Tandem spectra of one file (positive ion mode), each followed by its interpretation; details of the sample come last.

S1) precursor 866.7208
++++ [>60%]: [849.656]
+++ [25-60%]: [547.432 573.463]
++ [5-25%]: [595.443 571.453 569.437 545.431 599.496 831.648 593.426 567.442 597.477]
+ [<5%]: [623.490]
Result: Tentative composition C55H96NO6+. This scan alone may not settle the call. Some main peaks are unassigned, so the spectrum may be mixed. RT 26.0 min.

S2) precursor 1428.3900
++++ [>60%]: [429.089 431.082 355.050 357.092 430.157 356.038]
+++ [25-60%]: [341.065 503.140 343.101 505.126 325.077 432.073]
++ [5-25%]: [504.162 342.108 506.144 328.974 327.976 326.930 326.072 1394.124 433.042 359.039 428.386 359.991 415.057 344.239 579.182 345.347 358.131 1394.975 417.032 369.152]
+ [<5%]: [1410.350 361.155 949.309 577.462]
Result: Likely siloxane background ion. This scan alone may not settle the call. Estimated probability 0.93. RT 26.6 min.

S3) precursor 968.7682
++++ [>60%]: [623.484 [C44H63O2+] 647.491 [C42H65NO4+•]]
+++ [25-60%]: [951.690 649.503]
++ [5-25%]: [337.253 [C24H33O+] 671.472 621.524 [C42H69O3+] 339.289 [C21H39O3+] 625.517 [C41H69O4+]]
+ [<5%]: [933.731 [C63H97O5+ loss of H2O + NH3]]
Result: Composition C63H102NO6+; not identified further. Likely class: Glycerolipids. This scan alone may not settle the call. Estimated probability 0.98. RT 26.2 min.

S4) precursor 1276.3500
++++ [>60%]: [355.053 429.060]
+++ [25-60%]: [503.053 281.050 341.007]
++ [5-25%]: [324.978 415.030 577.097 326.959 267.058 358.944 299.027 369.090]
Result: Likely siloxane background ion. This scan alone may not settle the call. Estimated probability 0.93. RT 26.0 min.

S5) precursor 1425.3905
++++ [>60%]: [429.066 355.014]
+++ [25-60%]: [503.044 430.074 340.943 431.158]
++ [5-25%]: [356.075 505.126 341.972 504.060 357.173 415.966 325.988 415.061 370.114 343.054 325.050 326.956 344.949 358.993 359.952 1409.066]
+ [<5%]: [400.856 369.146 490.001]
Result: Likely siloxane background ion. This scan alone may not settle the call. Estimated probability 0.93. RT 26.6 min.

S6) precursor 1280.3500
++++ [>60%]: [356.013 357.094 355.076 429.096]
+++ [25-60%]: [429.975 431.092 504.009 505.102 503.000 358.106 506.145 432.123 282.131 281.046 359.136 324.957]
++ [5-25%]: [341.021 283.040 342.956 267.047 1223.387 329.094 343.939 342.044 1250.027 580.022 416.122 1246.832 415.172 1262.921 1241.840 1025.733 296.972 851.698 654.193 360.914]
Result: Likely siloxane background ion. This scan alone may not settle the call. Estimated probability 0.93. RT 26.2 min.

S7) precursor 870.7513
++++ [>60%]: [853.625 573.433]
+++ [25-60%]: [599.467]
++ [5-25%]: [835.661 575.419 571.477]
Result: Tentative composition C55H100NO6+. RT 26.6 min.

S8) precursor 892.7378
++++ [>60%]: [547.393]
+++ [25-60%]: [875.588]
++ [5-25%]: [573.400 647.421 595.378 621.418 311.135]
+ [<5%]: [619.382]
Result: Tentative composition C57H98NO6+. This scan alone may not settle the call. Some main peaks are unassigned, so the spectrum may be mixed. RT 26.3 min.

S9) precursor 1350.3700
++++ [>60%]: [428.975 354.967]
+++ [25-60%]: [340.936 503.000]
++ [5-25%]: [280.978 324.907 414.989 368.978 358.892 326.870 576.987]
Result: Likely siloxane background ion. This scan alone may not settle the call. Estimated probability 0.93. RT 26.3 min.

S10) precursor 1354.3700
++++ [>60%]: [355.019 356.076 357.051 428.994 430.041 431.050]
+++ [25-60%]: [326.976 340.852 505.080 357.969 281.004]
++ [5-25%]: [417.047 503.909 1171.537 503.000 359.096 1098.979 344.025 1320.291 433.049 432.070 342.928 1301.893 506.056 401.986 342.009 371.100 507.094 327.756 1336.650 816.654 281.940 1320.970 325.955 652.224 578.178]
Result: Likely siloxane background ion. This scan alone may not settle the call. Estimated probability 0.93. RT 26.4 min.

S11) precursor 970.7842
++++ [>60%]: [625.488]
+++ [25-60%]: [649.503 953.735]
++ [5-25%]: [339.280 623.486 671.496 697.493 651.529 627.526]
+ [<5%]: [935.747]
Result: Composition C63H104NO6+; not identified further. RT 26.7 min.

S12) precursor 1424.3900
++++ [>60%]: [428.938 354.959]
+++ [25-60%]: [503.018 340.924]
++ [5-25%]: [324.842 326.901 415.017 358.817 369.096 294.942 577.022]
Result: Likely siloxane background ion. This scan alone may not settle the call. Estimated probability 0.93. RT 26.6 min.

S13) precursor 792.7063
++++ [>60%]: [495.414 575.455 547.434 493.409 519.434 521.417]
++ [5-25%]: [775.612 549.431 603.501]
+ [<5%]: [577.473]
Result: Composition C49H94NO6+; not identified further. Some main peaks are unassigned, so the spectrum may be mixed. RT 26.5 min.

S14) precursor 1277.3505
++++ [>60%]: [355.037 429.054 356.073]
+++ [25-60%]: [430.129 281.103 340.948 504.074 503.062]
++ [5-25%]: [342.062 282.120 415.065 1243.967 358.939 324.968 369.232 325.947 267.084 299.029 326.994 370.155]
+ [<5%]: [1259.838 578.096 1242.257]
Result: Likely siloxane background ion. This scan alone may not settle the call. Estimated probability 0.93. RT 26.1 min.

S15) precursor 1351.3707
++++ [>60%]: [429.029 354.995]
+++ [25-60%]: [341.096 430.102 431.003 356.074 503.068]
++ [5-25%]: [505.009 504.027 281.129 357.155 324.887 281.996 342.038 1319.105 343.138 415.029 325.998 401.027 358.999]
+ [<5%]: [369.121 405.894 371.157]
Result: Likely siloxane background ion. This scan alone may not settle the call. Estimated probability 0.93. RT 26.4 min.

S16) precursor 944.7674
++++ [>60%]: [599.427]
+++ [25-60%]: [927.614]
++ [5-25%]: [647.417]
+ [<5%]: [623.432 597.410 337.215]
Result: Composition C61H102NO6+; not identified further. This scan alone may not settle the call. RT 26.4 min.

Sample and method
Organism or sample type: Homo sapiens
MS platform: LTQ Velos ETD
Study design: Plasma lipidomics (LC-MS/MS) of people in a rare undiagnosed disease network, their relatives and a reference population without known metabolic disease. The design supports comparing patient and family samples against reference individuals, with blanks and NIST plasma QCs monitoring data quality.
Method: LC-MS/MS lipidomics positive mode
Clinical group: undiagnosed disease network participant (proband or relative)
Material: blood plasma
Data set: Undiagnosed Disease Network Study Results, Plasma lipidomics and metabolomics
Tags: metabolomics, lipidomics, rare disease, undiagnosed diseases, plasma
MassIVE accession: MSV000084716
